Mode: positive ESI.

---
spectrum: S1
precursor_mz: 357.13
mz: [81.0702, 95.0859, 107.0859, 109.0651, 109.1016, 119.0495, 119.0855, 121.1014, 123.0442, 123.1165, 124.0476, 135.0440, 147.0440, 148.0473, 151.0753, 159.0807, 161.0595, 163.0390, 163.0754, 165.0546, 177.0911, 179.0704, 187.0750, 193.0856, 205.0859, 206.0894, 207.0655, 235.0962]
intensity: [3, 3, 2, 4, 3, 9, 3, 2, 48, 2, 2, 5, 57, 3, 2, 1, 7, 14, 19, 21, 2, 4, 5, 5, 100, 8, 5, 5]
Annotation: Low-mass fragments fit 123.0442 C7H7O2+. Observed at 386 s.

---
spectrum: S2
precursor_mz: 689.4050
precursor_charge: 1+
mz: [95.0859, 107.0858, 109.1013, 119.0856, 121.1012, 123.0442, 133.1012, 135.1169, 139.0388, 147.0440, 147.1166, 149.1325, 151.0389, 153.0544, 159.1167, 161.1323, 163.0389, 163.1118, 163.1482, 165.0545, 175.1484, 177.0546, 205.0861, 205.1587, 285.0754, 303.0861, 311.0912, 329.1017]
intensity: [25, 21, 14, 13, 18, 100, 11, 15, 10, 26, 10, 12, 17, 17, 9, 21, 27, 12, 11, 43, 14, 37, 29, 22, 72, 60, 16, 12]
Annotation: Low-mass fragments fit 163.1482 C12H19+, 163.1118 C11H15O+, 161.1323 C12H17+, 153.0544 C8H9O3+, 149.1325 C11H17+, 139.0388 C7H7O3+, 123.0442 C7H7O2+, 119.0856 C9H11+, 109.1013 C8H13+, 107.0858 C8H11+, 95.0859 C7H11+. Observed at 387 s.

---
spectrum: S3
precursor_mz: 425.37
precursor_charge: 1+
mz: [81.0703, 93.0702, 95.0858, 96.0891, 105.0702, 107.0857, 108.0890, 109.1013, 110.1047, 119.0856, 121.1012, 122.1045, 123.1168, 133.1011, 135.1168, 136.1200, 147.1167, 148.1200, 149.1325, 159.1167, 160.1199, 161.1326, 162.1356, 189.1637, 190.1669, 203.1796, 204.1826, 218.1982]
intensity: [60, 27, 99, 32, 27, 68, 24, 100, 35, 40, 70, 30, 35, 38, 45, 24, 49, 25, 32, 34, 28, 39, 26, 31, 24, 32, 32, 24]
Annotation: Low-mass fragments fit 161.1326 C12H17+, 149.1325 C11H17+, 119.0856 C9H11+, 109.1013 C8H13+, 107.0857 C8H11+, 105.0702 C8H9+, 95.0858 C7H11+, 93.0702 C7H9+, 81.0703 C6H9+. Observed at 389 s.

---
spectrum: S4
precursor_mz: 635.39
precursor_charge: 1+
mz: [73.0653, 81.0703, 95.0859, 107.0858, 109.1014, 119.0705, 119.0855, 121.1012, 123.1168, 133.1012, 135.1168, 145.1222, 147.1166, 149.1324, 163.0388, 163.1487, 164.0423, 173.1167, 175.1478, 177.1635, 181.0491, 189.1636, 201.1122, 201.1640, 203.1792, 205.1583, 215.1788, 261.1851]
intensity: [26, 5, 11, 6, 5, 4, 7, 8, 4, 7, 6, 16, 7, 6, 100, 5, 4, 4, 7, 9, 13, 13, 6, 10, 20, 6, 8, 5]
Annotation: Low-mass fragments fit 149.1324 C11H17+, 145.1222 C8H17O2+, 119.0855 C9H11+, 107.0858 C8H11+, 95.0859 C7H11+, 81.0703 C6H9+, 73.0653 C4H9O+. Observed at 391 s.

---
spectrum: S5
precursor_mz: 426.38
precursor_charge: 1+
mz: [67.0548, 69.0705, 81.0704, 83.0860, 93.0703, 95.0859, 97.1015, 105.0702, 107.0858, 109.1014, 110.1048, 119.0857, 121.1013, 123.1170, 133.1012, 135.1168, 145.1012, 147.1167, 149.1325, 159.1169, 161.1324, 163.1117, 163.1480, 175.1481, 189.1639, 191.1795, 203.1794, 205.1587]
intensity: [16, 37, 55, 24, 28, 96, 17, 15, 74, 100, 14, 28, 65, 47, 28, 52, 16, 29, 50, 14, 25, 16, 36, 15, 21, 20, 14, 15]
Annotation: Ion formula probably C30H49O+. The selected precursor is its M+1 isotope peak. Observed at 393 s.

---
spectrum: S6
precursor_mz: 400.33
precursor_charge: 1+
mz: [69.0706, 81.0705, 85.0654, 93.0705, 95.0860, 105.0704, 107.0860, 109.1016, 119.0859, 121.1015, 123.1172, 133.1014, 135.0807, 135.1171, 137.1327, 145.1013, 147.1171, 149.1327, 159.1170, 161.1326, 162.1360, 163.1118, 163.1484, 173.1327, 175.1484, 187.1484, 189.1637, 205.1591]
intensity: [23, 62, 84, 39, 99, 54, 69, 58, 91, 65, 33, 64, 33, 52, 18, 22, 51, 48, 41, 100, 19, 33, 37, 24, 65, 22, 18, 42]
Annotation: Ion formula probably C27H43O2+. The selected precursor is its M+1 isotope peak. Observed at 393 s.

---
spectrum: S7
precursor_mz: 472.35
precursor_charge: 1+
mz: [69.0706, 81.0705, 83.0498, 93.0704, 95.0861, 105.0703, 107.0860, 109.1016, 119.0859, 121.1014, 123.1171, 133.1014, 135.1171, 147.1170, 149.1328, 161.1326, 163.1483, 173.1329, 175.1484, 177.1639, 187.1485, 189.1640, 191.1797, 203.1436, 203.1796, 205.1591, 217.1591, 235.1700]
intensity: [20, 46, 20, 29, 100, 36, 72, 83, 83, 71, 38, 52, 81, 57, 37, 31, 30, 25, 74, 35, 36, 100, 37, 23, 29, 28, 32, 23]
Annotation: Likely formula C30H46O4 ([M+H]+, ion C30H47O4+). The selected precursor is its M+1 isotope peak. Observed at 393 s.

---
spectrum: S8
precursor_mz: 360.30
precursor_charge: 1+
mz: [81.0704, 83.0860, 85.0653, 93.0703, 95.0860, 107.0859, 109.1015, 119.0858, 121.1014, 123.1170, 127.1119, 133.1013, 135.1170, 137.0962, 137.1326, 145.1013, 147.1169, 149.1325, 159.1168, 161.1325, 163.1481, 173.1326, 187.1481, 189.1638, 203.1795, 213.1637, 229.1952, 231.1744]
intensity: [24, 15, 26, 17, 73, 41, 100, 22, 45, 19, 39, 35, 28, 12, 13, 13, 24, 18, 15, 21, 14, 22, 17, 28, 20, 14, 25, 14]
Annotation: Low-mass fragments fit 173.1326 C13H17+, 163.1481 C12H19+, 161.1325 C12H17+, 149.1325 C11H17+, 137.1326 C10H17+, 137.0962 C9H13O+, 127.1119 C8H15O+, 119.0858 C9H11+, 109.1015 C8H13+, 107.0859 C8H11+, 95.0860 C7H11+, 93.0703 C7H9+, 85.0653 C5H9O+, 83.0860 C6H11+, 81.0704 C6H9+. Observed at 396 s.

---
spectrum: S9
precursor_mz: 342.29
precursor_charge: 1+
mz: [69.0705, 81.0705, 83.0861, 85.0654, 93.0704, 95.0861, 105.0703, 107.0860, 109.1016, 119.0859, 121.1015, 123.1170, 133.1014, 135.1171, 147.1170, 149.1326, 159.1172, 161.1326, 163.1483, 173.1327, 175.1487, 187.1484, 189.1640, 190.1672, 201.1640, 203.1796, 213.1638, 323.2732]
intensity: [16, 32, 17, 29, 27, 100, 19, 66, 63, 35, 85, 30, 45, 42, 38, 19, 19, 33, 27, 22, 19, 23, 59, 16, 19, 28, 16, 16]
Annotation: Low-mass fragments fit 173.1327 C13H17+, 163.1483 C12H19+, 161.1326 C12H17+, 149.1326 C11H17+, 119.0859 C9H11+, 109.1016 C8H13+, 107.0860 C8H11+, 105.0703 C8H9+, 95.0861 C7H11+, 93.0704 C7H9+, 85.0654 C5H9O+, 83.0861 C6H11+, 81.0705 C6H9+, 69.0705 C5H9+. Observed at 396 s.

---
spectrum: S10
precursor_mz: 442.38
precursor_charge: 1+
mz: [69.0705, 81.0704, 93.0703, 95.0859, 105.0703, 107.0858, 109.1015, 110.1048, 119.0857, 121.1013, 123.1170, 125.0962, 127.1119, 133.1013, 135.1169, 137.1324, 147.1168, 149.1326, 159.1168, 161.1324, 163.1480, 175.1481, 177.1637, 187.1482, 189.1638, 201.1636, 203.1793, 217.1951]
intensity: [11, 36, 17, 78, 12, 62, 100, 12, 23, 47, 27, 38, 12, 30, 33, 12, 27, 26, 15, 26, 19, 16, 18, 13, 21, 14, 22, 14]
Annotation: Low-mass fragments fit 163.1480 C12H19+, 161.1324 C12H17+, 149.1326 C11H17+, 137.1324 C10H17+, 127.1119 C8H15O+, 125.0962 C8H13O+, 119.0857 C9H11+, 109.1015 C8H13+, 107.0858 C8H11+, 105.0703 C8H9+, 95.0859 C7H11+, 93.0703 C7H9+, 81.0704 C6H9+, 69.0705 C5H9+. Observed at 397 s.

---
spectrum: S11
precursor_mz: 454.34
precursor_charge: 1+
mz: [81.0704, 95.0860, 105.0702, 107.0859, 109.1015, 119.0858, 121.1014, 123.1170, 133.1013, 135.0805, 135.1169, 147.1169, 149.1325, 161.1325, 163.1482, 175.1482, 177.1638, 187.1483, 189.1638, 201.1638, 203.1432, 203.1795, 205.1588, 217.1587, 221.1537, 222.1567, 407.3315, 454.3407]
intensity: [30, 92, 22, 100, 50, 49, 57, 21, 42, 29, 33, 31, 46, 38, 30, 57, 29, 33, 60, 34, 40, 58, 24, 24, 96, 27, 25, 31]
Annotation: Composition C30H45O3+; not identified further. The selected precursor is its M+1 isotope peak. Observed at 397 s.

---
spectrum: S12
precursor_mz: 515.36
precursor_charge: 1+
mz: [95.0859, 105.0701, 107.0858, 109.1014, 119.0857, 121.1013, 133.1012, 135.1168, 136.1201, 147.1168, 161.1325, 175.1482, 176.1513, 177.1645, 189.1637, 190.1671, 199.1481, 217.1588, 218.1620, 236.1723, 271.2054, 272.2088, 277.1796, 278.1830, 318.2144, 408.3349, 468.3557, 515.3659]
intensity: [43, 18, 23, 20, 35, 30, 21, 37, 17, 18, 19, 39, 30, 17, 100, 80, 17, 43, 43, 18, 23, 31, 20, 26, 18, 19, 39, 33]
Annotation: Low-mass fragments fit 161.1325 C12H17+, 119.0857 C9H11+, 109.1014 C8H13+, 107.0858 C8H11+, 105.0701 C8H9+, 95.0859 C7H11+. Observed at 398 s.

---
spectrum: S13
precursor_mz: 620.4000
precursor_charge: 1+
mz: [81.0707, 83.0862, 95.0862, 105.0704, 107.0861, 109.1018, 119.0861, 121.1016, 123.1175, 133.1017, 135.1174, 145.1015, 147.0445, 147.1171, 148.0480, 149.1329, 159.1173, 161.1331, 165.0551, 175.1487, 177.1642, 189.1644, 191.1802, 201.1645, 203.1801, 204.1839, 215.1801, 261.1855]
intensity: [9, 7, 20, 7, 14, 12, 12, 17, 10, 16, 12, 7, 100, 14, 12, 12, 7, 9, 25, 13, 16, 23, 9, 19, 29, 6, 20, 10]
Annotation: Ion formula probably C39H55O6+. The selected precursor is its M+1 isotope peak. Observed at 400 s.

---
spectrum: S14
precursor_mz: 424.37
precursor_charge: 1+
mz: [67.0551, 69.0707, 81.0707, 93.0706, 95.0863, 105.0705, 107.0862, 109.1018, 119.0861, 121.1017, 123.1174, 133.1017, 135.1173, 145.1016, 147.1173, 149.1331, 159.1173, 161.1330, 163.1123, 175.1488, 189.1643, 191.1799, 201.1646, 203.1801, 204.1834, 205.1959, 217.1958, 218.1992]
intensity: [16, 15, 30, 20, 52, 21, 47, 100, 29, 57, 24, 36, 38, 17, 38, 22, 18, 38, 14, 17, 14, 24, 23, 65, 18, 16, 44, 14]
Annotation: Low-mass fragments fit 163.1123 C11H15O+, 161.1330 C12H17+, 149.1331 C11H17+, 119.0861 C9H11+, 109.1018 C8H13+, 107.0862 C8H11+, 105.0705 C8H9+, 93.0706 C7H9+. Observed at 400 s.

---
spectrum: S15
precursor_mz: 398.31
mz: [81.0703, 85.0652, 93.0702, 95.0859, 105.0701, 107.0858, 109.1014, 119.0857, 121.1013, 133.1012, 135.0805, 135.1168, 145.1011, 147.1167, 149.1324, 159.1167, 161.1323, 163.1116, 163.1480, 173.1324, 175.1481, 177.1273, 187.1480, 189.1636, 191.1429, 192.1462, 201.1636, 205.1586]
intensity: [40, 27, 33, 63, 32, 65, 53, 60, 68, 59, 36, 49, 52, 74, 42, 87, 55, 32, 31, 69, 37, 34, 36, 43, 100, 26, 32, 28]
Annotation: Low-mass fragments fit 173.1324 C13H17+, 163.1480 C12H19+, 163.1116 C11H15O+, 161.1323 C12H17+, 149.1324 C11H17+, 135.0805 C9H11O+, 119.0857 C9H11+, 109.1014 C8H13+, 107.0858 C8H11+, 105.0701 C8H9+, 95.0859 C7H11+, 93.0702 C7H9+, 85.0652 C5H9O+, 81.0703 C6H9+. Observed at 402 s.

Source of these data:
Species: Euphorbiaceae
MS platform: Q-Exactive Plus
Preparation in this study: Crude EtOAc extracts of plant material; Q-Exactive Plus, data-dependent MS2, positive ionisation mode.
Method: Q-Exactive Plus, ddMS2, positive mode
Material: plant crude extract
Extract: ethyl acetate
Setting: New Caledonia
Title: New Caledonian Euphorbiaceae part1
MassIVE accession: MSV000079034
